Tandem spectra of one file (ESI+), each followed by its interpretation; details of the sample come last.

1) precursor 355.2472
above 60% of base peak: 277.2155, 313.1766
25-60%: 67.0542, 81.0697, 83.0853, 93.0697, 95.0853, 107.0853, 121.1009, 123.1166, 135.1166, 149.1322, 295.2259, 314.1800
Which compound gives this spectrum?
Ion C20H35O5+, likely [M+H]+ of C20H34O5; structure open. Observed at 374 s.
Assigned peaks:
  67.0542 C5H7+
  81.0697 C6H9+
  83.0853 C6H11+
  93.0697 C7H9+
  95.0853 C7H11+
  107.0853 C8H11+
  123.1166 C9H15+
  135.1166 C10H15+
  149.1322 C11H17+
  277.2155 C18H29O2+ (C2H6O3 lost)
  295.2259 C18H31O3+ (C2H4O2 lost)

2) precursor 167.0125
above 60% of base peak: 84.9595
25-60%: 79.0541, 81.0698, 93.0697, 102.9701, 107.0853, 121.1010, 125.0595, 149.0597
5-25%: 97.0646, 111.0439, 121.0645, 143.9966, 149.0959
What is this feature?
Unknown. Observed at 362 s.

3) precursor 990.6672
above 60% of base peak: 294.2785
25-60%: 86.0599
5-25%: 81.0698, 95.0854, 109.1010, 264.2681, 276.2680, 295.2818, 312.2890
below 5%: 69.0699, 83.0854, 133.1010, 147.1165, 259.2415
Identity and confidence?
By mass alone: 109.1010 C8H13+, 95.0854 C7H11+, 86.0599 C4H8NO+, 81.0698 C6H9+. Observed at 366 s.

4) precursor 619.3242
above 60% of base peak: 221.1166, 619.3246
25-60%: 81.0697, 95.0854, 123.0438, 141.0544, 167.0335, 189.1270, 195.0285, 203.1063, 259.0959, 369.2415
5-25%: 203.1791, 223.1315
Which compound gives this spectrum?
By mass alone: 141.0544 C7H9O3+, 123.0438 C7H7O2+, 95.0854 C7H11+, 81.0697 C6H9+. Formula candidates: C37H47O8+ (96% of fragment height). Observed at 372 s.

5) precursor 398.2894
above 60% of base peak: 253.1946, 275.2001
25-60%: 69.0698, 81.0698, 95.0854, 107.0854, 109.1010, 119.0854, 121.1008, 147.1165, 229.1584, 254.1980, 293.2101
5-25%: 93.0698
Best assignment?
Ion C22H40NO5+, likely [M+NH4]+ of C22H36O5; structure open. Observed at 361 s.
Assigned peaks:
  69.0698 C5H9+
  81.0698 C6H9+
  93.0698 C7H9+
  95.0854 C7H11+
  107.0854 C8H11+
  109.1010 C8H13+
  119.0854 C9H11+
  147.1165 C11H15+
  253.1946 C19H25+ (C3H15NO5 lost)
  293.2101 C18H29O3+ (C4H11NO2 lost)

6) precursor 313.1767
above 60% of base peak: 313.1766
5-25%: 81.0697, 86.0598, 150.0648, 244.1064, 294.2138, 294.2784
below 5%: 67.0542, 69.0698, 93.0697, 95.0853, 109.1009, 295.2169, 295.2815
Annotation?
Ion C18H26NaO3+, likely [M+Na]+ of C18H26O3; structure open. Observed at 372 s.
Assigned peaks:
  67.0542 C5H7+
  69.0698 C5H9+
  81.0697 C6H9+
  93.0697 C7H9+
  95.0853 C7H11+
  109.1009 C8H13+
  244.1064 C13H17NaO3+•
  313.1766 precursor

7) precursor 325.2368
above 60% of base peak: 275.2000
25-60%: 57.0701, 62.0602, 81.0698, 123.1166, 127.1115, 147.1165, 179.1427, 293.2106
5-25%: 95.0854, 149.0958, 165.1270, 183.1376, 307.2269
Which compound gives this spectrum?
Ion C19H33O4+, likely [M+H]+ of C19H32O4; structure open. Observed at 362 s.
Assigned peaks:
  57.0701 C4H9+
  81.0698 C6H9+
  95.0854 C7H11+
  123.1166 C9H15+
  127.1115 C8H15O+ (C11H18O3 lost)
  147.1165 C11H15+ (C8H18O4 lost)
  149.0958 C10H13O+ (C9H20O3 lost)
  165.1270 C11H17O+ (C8H16O3 lost)
  179.1427 C12H19O+ (C7H14O3 lost)
  183.1376 C11H19O2+ (C8H14O2 lost)
  275.2000 C18H27O2+ (CH6O2 lost)
  293.2106 C18H29O3+ (CH4O lost)
  307.2269 C19H31O3+ (H2O lost)

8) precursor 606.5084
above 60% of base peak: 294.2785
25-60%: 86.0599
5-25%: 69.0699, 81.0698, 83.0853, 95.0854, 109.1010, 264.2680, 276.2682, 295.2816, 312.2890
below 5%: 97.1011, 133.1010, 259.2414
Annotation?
Tentative composition C37H68NO5+. This spectrum alone may not be enough to confirm it. Observed at 368 s.
Assigned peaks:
  69.0699 C5H9+
  81.0698 C6H9+
  83.0853 C6H11+
  95.0854 C7H11+
  97.1011 C7H13+
  109.1010 C8H13+
  133.1010 C10H13+
  259.2414 C19H31+
  264.2680 C18H34N+
  276.2682 C19H34N+
  294.2785 C19H36NO+
  312.2890 C19H38NO2+

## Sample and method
Source: Alternaria
MS platform: Q Exactive
Study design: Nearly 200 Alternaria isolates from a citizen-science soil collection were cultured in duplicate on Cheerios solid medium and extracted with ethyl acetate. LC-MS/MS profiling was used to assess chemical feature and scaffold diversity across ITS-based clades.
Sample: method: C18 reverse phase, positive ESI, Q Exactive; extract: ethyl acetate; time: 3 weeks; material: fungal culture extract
Study: Chemical and Genetic Fungal Diversity
Accession: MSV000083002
